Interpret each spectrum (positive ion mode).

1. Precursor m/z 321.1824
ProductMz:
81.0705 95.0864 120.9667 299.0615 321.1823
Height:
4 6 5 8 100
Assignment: Ion formula C20H26NaO2+; adduct and structure open. This ion alone may not settle the call. Retention time: 5.9 min.

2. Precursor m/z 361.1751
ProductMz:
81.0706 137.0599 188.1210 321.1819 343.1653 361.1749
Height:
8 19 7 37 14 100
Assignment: Losses from the precursor: H2O to 343.1653. By mass alone: 81.0706 C6H9+. No formula scored well. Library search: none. Retention time: 5.9 min.

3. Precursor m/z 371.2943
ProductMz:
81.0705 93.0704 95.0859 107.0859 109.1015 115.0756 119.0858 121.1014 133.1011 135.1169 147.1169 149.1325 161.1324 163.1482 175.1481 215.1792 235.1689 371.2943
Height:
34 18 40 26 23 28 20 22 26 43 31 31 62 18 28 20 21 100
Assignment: [M+H-2H2O]+ of C25H42O4; probably Methyl Deoxycholate, COC(=O)CCC(C)C1CCC2C3CCC4CC(O)CCC4(C)C3CC(O)C12C or a near isomer. (p = 0.84). Retention time: 5.9 min.
Annotated peaks: 371.2943 C25H39O2+ precursor; 235.1689 C15H23O2+; 215.1792 C16H23+; 175.1481 C13H19+; 163.1482 C12H19+; 161.1324 C12H17+; 149.1325 C11H17+; 147.1169 C11H15+; 135.1169 C10H15+; 133.1011 C10H13+; 121.1014 C9H13+; 119.0858 C9H11+; 115.0756 C6H11O2+; 109.1015 C8H13+; 107.0859 C8H11+; 95.0859 C7H11+; 93.0704 C7H9+; 81.0705 C6H9+
Candidates, with the chance of each: Methyl Deoxycholate, COC(=O)CCC(C)C1CCC2C3CCC4CC(O)CCC4(C)C3CC(O)C12C as [M+H-2H2O]+ (0.25); COC(=O)CCC(C)C1CCC2C3C(O)CC4CC(O)CCC4(C)C3CCC12C as [M+H-2H2O]+ (0.06); COC(=O)CCC(C)C1CCC2C3CCC4C=CCCC4(C)C3CC(O)C12C as [M+H-H2O]+ (0.05); COC(=O)CCC(C)C1CCC2C3CCC4CC(O)CCC4(C)C3C(O)CC12C as [M+H-2H2O]+ (0.05); CC(CCC(=O)O)C1(C)CCC2C3C(O)CC4CC(O)CCC4(C)C3CCC21C as [M+H-2H2O]+ (0.03); other (0.56)

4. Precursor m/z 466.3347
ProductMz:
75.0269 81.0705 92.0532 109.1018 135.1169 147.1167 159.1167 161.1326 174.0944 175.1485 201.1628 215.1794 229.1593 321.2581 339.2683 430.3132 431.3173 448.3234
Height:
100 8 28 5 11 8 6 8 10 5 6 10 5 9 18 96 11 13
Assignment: Tentatively CSCCNC(=O)CCC(C)C1CCC2C3CCC4CC(O)CCC4(C)C3CC(O)C12C or a related isomer (C27H47NO3S, [M+H]+). Class: Steroids and steroid derivatives. (p = 0.52). Retention time: 6.0 min.
Annotated peaks: 448.3234 C27H46NO2S+ (loss of H2O); 430.3132 C27H44NOS+ (loss of 2 H2O); 339.2683 C24H35O+; 321.2581 C24H33+; 229.1593 C16H21O+; 215.1794 C16H23+; 175.1485 C13H19+; 174.0944 C8H16NOS+; 161.1326 C12H17+; 159.1167 C12H15+; 147.1167 C11H15+; 135.1169 C10H15+; 109.1018 C8H13+; 92.0532 C3H10NS+; 81.0705 C6H9+; 75.0269 C3H7S+
Candidates for C27H47NO3S [M+H]+, with the chance of each: CSCCNC(=O)CCC(C)C1CCC2C3CCC4CC(O)CCC4(C)C3CC(O)C12C (0.25); CSCCNC(=O)CCC(C)C1CCC2C3C(O)CC4CC(O)CCC4(C)C3CCC12C (0.19); other (0.56)

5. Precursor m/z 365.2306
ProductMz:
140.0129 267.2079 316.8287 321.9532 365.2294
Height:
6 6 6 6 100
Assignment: Tentative composition C19H34NaO5+. This ion alone may not settle the call. Retention time: 6.0 min.

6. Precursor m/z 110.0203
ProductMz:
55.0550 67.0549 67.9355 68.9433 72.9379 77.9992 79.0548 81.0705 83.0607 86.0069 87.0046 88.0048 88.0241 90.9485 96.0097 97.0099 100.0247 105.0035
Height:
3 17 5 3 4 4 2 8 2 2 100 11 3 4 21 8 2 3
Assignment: Likely magnesium adduct ion: MgC2H4N3O+. This scan alone may not settle the call. (p = 0.90). Retention time: 6.0 min.

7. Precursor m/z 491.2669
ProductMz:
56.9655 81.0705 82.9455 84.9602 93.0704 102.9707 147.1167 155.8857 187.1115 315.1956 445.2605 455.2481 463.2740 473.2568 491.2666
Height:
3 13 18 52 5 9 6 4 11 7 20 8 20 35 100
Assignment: Losses from the precursor: H2O to 473.2568, CO to 463.2740, 2 H2O to 455.2481. By mass alone: 147.1167 C11H15+, 93.0704 C7H9+, 81.0705 C6H9+. Tentative formulas, best first: C26H45KO4P+ 0.39. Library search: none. Retention time: 6.0 min.

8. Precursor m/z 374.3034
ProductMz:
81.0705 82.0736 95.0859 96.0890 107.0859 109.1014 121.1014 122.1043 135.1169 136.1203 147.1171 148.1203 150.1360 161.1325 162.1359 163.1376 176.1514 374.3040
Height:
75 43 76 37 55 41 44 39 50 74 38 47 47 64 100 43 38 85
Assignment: By mass alone: 161.1325 C12H17+, 147.1171 C11H15+, 135.1169 C10H15+, 121.1014 C9H13+, 109.1014 C8H13+, 107.0859 C8H11+, 95.0859 C7H11+, 81.0705 C6H9+. No formula scored well. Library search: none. Retention time: 6.1 min.

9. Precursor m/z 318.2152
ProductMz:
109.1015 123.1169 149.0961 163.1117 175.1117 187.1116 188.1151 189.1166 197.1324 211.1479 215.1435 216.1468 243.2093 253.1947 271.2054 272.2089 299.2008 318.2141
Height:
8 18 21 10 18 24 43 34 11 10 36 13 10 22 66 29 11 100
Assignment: By mass alone: 123.1169 C9H15+, 109.1015 C8H13+. No formula scored well. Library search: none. Retention time: 6.1 min.

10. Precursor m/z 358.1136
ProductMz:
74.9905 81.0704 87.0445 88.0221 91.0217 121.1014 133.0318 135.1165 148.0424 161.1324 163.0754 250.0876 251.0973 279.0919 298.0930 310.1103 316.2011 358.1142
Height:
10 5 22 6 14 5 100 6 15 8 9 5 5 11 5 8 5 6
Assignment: Tentative composition C16H24NO4S2+. (p = 0.54). Retention time: 6.1 min.
Annotated peaks: 358.1142 C16H24NO4S2+ precursor; 310.1103 C15H20NO4S+ (loss of CH4S); 298.0930 C14H20NO2S2+ (loss of C2H4O2); 279.0919 C14H17NO3S+•; 163.0754 C10H11O2+; 161.1324 C12H17+; 148.0424 C5H10NO2S+; 135.1165 C10H15+; 133.0318 C5H9O2S+; 121.1014 C9H13+; 91.0217 C3H7OS+; 88.0221 C3H6NS+; 87.0445 C4H7O2+; 81.0704 C6H9+; 74.9905 C2H3OS+

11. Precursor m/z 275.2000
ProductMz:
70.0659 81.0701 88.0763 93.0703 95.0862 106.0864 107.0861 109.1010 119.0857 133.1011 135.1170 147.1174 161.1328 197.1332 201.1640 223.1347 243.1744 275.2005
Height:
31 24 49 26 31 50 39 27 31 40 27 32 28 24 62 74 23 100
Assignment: Losses from the precursor: CH4O to 243.1744. By mass alone: 161.1328 C12H17+, 147.1174 C11H15+, 135.1170 C10H15+, 133.1011 C10H13+, 119.0857 C9H11+, 109.1010 C8H13+, 107.0861 C8H11+, 95.0862 C7H11+, 93.0703 C7H9+, 81.0701 C6H9+, 70.0659 C4H8N+. Possible markers: 70.0659 (proline immonium). No formula scored well. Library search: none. Retention time: 6.1 min.

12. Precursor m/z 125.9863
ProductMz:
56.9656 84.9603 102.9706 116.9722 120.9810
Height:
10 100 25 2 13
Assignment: Likely calcium adduct ion: CaC3H4NO2+. (p = 0.65). Retention time: 6.1 min.

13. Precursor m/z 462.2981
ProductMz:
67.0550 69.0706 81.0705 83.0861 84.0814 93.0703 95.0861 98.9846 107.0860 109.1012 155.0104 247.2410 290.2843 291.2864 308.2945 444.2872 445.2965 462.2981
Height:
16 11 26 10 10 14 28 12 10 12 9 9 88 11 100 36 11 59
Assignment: Likely the lipid LPE O-18:3 (C23H44NO6P, [M+H]+). (p = 0.84). Retention time: 6.1 min.
Annotated peaks: 462.2981 C23H45NO6P+ precursor; 444.2872 C23H43NO5P+ (loss of H2O); 308.2945 C20H38NO+; 290.2843 C20H36N+; 155.0104 C3H8O5P+; 109.1012 C8H13+; 107.0860 C8H11+; 98.9846 H4O4P+; 95.0861 C7H11+; 93.0703 C7H9+; 84.0814 C5H10N+; 83.0861 C6H11+; 81.0705 C6H9+; 69.0706 C5H9+; 67.0550 C5H7+

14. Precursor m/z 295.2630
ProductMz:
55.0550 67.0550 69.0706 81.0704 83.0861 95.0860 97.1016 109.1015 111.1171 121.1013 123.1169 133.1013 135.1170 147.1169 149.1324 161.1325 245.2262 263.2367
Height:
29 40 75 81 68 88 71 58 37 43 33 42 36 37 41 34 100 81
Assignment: Tentatively the lipid FA 18:1;O methyl ester (C19H36O3, [M+H-H2O]+). (p = 0.66). Retention time: 6.3 min.
Annotated peaks: 263.2367 C18H31O+ (loss of CH4O); 245.2262 C18H29+ (loss of CH6O2); 161.1325 C12H17+; 149.1324 C11H17+; 147.1169 C11H15+; 135.1170 C10H15+; 133.1013 C10H13+; 123.1169 C9H15+; 121.1013 C9H13+; 111.1171 C8H15+; 109.1015 C8H13+; 97.1016 C7H13+; 95.0860 C7H11+; 83.0861 C6H11+; 81.0704 C6H9+; 69.0706 C5H9+; 67.0550 C5H7+; 55.0550 C4H7+

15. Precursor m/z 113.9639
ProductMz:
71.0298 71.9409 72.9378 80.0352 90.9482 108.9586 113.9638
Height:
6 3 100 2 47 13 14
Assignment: Likely iron adduct ion: FeC2H4NO+. (p = 0.97). Retention time: 6.3 min.

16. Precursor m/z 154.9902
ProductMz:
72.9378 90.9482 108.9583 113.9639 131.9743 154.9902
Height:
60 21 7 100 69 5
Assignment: Likely inorganic or metal-containing ion. (p = 0.80). Retention time: 6.3 min.

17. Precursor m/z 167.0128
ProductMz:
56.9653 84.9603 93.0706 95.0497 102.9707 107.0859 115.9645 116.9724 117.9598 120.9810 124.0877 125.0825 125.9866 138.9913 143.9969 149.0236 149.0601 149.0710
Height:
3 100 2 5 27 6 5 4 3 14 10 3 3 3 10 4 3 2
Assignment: Likely inorganic or metal-containing ion. (p = 0.80). Retention time: 6.3 min.

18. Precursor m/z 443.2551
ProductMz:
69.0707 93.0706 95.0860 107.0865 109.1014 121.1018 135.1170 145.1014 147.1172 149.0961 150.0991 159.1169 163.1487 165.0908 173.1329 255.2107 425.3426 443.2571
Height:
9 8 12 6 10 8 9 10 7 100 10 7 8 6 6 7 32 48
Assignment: Tentatively methyl (3alpha)-3-hydroxy-12-oxocholan-24-oate, COC(=O)CCC(C)C1CCC2C3CCC4CC(O)CCC4(C)C3CC(=O)C12C or a related isomer (C25H40O4, [M+K]+). This ion alone may not settle the call. (p = 0.62). Retention time: 6.4 min.
Annotated peaks: 443.2571 C25H40KO4+ precursor; 255.2107 C19H27+; 173.1329 C13H17+; 165.0908 C10H13O2+; 163.1487 C12H19+; 159.1169 C12H15+; 149.0961 C10H13O+; 147.1172 C11H15+; 145.1014 C11H13+; 135.1170 C10H15+; 121.1018 C9H13+; 109.1014 C8H13+; 107.0865 C8H11+; 95.0860 C7H11+; 93.0706 C7H9+; 69.0707 C5H9+

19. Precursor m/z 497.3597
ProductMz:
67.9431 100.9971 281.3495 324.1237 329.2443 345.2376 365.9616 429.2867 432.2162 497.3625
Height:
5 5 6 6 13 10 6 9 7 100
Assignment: Tentative composition C30H50NaO4+. This scan alone may not settle the call. Retention time: 6.4 min.

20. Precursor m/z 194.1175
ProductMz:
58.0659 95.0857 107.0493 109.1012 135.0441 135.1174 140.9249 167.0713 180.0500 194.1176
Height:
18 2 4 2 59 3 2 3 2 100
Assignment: Tentatively (4-carboxyphenyl)methyl-trimethylazanium, C[N+](C)(C)Cc1ccc(C(=O)O)cc1 (C11H16NO2, [M]+). (p = 0.57). Retention time: 6.4 min.
Annotated peaks: 194.1176 C11H16NO2+ precursor; 135.1174 C10H15+ (loss of CHNO2); 135.0441 C8H7O2+ (loss of C3H9N); 107.0493 C7H7O+ (loss of C4H9NO); 95.0857 C7H11+ (loss of C4H5NO2); 58.0659 C3H8N+
Candidates for C11H16NO2 [M]+, with the chance of each: (4-carboxyphenyl)methyl-trimethylazanium, C[N+](C)(C)Cc1ccc(C(=O)O)cc1 (0.57); (3-carboxyphenyl)methyl-trimethylazanium, C[N+](C)(C)Cc1cccc(C(=O)O)c1 (0.06); other (0.37)

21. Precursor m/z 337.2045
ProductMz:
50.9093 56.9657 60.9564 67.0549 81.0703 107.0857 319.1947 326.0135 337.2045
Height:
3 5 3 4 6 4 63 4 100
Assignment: Losses from the precursor: H2O to 319.1947. By mass alone: 107.0857 C8H11+, 81.0703 C6H9+, 67.0549 C5H7+. Tentative formulas, best first: C16H33O5S+ 0.19. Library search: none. Retention time: 6.5 min.

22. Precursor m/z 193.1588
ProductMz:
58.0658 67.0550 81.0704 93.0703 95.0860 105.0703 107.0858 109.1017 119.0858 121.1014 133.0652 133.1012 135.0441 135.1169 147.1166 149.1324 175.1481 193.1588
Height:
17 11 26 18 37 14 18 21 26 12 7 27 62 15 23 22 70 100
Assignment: C13H21O+; most likely C13H20O as [M+H]+. No structure assigned. (p = 0.81). Retention time: 6.5 min.
Annotated peaks: 193.1588 C13H21O+ precursor; 175.1481 C13H19+ (loss of H2O); 149.1324 C11H17+ (loss of C2H4O); 147.1166 C11H15+ (loss of C2H6O); 135.1169 C10H15+ (loss of C3H6O); 133.1012 C10H13+ (loss of C3H8O); 121.1014 C9H13+ (loss of C4H8O); 119.0858 C9H11+ (loss of C4H10O); 109.1017 C8H13+ (loss of C5H8O); 107.0858 C8H11+ (loss of C5H10O); 105.0703 C8H9+ (loss of C5H12O); 95.0860 C7H11+ (loss of C6H10O); 93.0703 C7H9+; 81.0704 C6H9+; 67.0550 C5H7+

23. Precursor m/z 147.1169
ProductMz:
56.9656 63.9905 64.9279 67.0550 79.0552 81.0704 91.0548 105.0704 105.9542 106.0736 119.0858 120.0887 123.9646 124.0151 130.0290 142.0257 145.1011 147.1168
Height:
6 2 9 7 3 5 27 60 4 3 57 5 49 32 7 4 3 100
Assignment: Tentative composition C11H15+. This scan alone may not settle the call. (p = 0.87). Retention time: 6.5 min.
Annotated peaks: 147.1168 C11H15+ precursor; 119.0858 C9H11+ (loss of C2H4); 105.0704 C8H9+ (loss of C3H6); 91.0548 C7H7+ (loss of C4H8); 81.0704 C6H9+ (loss of C5H6); 79.0552 C6H7+ (loss of C5H8); 67.0550 C5H7+ (loss of C6H8)

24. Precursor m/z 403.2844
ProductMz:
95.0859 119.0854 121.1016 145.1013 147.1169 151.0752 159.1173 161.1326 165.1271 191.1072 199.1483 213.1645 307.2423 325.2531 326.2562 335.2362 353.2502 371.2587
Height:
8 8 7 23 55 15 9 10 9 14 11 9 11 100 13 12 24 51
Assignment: C25H39O4+; most likely C25H38O4 as [M+H]+. No structure assigned. (p = 0.86). Retention time: 6.5 min.
Annotated peaks: 371.2587 C24H35O3+ (loss of CH4O); 335.2362 C24H31O+ (loss of CH8O3); 325.2531 C23H33O+ (loss of C2H6O3); 307.2423 C23H31+ (loss of C2H8O4); 213.1645 C16H21+; 199.1483 C15H19+; 191.1072 C12H15O2+; 165.1271 C11H17O+; 161.1326 C12H17+; 159.1173 C12H15+; 151.0752 C9H11O2+; 147.1169 C11H15+; 145.1013 C11H13+; 121.1016 C9H13+; 119.0854 C9H11+; 95.0859 C7H11+
Candidates for C25H38O4 [M+H]+, with the chance of each: COC(=O)CCC(C)C1CCC2C3CCC4CC(=O)CCC4(C)C3CC(=O)C12C (0.32); COC(=O)CCC(C)C1CCC2C3C(=O)CC4CCCCC4(C)C3CC(=O)C12C (0.03); 5beta-Cholanic acid 3,7-dione methyl ester, COC(=O)CCC(C)C1CCC2C3C(=O)CC4CC(=O)CCC4(C)C3CCC12C (0.03); COC(=O)CCC(C)C1CCC2C3CCC4CC5CCC4(C)C3(O5)C(=O)CC12C (0.03); COC(=O)CCC(C)C1CCC2C3C(=O)CC4CCCCC4(C)C3C(=O)CC12C (0.03); other (0.56)

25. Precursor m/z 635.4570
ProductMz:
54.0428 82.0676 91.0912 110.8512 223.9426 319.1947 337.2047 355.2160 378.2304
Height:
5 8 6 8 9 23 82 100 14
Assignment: Tentative formulas, best first: C43H59N2O2+ 0.30. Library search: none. Retention time: 6.5 min.

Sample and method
Organism: Rattus norvegicus
Acquired on: Q Exactive
Sample metadata: material: feces; time: time point 2; method: C18 reverse phase, positive mode, Q Exactive; strain: Sprague Dawley; extract: methanol-water methanol-water (1:1); latitude and longitude as deposited: 42.06 N, 87.67 W; treatment: control diet
Title: ONR Primary - Stool and Plasma
Accession: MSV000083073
